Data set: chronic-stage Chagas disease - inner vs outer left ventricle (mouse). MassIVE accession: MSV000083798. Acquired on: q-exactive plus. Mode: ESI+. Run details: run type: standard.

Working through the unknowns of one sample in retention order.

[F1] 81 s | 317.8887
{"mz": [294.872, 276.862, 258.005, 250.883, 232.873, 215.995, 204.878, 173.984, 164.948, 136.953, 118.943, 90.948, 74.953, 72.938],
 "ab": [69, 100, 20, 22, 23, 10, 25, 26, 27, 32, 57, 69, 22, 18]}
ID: Reads as inorganic or metal-containing ion. (p = 0.65)

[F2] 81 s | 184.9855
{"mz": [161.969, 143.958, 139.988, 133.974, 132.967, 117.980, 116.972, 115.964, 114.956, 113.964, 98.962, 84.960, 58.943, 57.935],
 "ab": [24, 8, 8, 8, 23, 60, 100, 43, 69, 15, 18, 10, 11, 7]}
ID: Reads as inorganic or metal-containing ion. (p = 0.80)

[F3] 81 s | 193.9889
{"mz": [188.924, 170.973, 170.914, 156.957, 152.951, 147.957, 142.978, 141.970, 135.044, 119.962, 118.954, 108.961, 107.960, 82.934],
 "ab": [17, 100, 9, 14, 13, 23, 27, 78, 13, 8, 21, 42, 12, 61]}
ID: Reads as inorganic or metal-containing ion. (p = 0.80)

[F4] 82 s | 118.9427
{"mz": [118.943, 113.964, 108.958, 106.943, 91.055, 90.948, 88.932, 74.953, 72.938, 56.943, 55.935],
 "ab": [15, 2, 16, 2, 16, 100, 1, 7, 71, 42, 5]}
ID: Reads as inorganic or metal-containing ion. (p = 0.80)

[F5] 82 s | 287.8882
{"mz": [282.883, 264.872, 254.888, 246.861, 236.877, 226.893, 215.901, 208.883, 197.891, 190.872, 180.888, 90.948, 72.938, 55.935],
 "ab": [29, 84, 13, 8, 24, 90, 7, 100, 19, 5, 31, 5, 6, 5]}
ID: Reads as inorganic or metal-containing ion. (p = 0.80)

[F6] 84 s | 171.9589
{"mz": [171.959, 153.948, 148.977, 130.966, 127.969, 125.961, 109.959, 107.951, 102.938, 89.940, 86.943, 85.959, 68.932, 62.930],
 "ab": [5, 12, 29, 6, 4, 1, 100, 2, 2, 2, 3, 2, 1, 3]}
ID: Reads as inorganic or metal-containing ion. (p = 0.80)

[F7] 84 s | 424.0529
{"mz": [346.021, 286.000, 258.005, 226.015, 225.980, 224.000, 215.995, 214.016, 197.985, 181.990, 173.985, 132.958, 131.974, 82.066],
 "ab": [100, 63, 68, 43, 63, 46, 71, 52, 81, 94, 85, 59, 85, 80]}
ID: Reads as iron adduct ion (FeC14H21N2O8Na+). (p = 0.63)

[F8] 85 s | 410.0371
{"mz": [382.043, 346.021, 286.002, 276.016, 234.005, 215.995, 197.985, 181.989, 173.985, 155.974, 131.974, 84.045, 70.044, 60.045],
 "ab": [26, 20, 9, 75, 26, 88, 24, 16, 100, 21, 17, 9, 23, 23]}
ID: Neutral losses: CO to 382.043. Fragments with one fitting formula: 84.045 C4H6NO+, 60.045 C2H6NO+. Formula candidates: C11H19NNaO10P2+, score 0.13.

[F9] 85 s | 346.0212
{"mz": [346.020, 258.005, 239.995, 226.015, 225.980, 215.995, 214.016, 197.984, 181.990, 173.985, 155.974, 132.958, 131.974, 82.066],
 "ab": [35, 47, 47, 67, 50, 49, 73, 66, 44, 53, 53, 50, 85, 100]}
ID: Reads as iron adduct ion (FeC11H16NO8+). (p = 0.79)

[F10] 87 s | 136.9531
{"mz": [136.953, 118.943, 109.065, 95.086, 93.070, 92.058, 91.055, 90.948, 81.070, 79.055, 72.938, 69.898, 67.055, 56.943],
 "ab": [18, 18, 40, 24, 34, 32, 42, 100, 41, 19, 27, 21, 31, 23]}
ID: Reads as iron adduct ion (FeCH5O4+). (p = 0.97)

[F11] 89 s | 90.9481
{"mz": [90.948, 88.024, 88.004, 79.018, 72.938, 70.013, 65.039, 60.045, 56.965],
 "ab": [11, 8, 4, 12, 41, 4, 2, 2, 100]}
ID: Neutral losses: H2O to 72.938.

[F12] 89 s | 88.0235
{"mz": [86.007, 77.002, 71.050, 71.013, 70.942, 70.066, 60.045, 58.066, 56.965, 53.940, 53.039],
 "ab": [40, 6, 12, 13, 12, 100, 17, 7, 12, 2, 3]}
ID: Unassigned.

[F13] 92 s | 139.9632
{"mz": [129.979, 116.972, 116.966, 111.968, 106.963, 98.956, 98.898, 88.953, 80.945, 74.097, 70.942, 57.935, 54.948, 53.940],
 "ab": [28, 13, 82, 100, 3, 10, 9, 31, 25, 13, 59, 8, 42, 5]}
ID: Reads as inorganic or metal-containing ion. (p = 0.80)

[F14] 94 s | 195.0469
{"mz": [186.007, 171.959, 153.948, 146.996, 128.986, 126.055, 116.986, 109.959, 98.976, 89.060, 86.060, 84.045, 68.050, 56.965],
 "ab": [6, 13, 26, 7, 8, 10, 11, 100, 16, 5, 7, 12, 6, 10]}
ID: Unassigned.

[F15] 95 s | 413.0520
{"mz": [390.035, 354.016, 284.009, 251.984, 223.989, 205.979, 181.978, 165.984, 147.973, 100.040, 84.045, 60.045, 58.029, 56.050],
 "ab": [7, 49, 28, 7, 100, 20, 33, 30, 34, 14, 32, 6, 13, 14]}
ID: Fragments with one fitting formula: 100.040 C4H6NO2+, 84.045 C4H6NO+, 60.045 C2H6NO+, 58.029 C2H4NO+.

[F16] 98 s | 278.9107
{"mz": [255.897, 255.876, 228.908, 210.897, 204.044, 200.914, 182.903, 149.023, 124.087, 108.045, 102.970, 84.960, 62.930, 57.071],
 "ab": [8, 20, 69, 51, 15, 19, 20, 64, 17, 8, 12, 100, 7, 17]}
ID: Reads as inorganic or metal-containing ion. (p = 0.65)

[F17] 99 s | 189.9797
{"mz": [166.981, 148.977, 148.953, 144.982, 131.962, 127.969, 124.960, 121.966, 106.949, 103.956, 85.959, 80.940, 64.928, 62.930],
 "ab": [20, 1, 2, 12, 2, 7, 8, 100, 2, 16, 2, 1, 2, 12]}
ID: Reads as inorganic or metal-containing ion. (p = 0.80)

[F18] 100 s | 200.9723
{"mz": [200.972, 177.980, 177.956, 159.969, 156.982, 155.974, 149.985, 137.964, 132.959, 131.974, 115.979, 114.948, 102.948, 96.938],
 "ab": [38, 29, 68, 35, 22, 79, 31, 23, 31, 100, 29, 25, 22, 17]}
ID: Reads as inorganic or metal-containing ion. (p = 0.80)

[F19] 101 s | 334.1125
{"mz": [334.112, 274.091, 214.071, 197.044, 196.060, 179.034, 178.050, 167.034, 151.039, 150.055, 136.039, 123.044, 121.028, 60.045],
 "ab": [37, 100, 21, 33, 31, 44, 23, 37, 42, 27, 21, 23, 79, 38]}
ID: The ion is C13H20NO9+. (p = 0.99).
Fragment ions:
- 334.112 = C13H20NO9+ precursor
- 214.071 = C9H12NO5+
- 197.044 = C9H9O5+
- 196.060 = C9H10NO4+
- 179.034 = C9H7O4+
- 178.050 = C9H8NO3+
- 167.034 = C8H7O4+
- 151.039 = C8H7O3+
- 150.055 = C8H8NO2+
- 136.039 = C7H6NO2+
- 123.044 = C7H7O2+
- 121.028 = C7H5O2+
- 60.045 = C2H6NO+

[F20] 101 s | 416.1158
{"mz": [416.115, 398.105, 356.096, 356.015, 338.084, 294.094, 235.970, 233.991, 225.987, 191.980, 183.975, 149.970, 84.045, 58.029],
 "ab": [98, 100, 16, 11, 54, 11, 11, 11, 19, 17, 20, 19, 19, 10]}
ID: Best ion formula, uncertain: C15H23NNaO11+.

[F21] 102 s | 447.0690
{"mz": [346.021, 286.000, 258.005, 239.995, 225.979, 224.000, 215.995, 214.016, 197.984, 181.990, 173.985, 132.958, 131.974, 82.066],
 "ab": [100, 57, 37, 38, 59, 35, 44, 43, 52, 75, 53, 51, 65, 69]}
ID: Fragments with one fitting formula: 82.066 C5H8N+.

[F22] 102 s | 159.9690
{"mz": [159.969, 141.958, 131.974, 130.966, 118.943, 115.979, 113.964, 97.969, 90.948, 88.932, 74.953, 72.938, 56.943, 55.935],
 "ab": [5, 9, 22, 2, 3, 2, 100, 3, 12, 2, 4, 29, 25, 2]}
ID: Reads as inorganic or metal-containing ion. (p = 0.80)

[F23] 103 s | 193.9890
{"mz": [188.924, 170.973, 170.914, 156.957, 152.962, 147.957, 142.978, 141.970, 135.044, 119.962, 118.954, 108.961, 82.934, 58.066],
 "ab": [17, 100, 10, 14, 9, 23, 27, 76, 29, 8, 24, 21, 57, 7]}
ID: Reads as inorganic or metal-containing ion. (p = 0.80)

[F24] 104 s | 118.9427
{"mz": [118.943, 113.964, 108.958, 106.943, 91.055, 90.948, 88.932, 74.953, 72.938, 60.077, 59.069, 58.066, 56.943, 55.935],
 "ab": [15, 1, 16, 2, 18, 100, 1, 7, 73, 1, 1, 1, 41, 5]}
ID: Reads as inorganic or metal-containing ion. (p = 0.80)

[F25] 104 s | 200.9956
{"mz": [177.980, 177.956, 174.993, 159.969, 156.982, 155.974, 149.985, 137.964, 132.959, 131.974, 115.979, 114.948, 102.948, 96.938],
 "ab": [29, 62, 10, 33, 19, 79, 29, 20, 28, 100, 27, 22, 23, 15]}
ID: Reads as inorganic or metal-containing ion. (p = 0.80)

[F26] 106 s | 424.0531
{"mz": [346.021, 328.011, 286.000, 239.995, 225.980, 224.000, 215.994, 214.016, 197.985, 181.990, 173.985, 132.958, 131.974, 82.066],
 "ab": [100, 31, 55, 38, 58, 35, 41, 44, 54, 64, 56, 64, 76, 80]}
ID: Reads as iron adduct ion (FeC14H21N2O8Na+). (p = 0.63)

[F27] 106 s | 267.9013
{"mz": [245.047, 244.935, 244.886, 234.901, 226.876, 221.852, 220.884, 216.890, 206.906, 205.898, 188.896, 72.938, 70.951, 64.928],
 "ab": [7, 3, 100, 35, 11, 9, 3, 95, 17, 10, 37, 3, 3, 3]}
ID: Reads as inorganic or metal-containing ion. (p = 0.80)

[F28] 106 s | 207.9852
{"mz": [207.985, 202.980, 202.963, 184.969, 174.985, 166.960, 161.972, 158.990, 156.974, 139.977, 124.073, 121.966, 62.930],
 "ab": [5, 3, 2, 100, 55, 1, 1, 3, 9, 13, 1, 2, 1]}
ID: Reads as inorganic or metal-containing ion. (p = 0.80)

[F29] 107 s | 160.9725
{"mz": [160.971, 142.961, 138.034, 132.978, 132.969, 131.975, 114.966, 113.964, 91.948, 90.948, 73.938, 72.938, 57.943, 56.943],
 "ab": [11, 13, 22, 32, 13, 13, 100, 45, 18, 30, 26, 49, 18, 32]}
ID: Reads as inorganic or metal-containing ion. (p = 0.80)
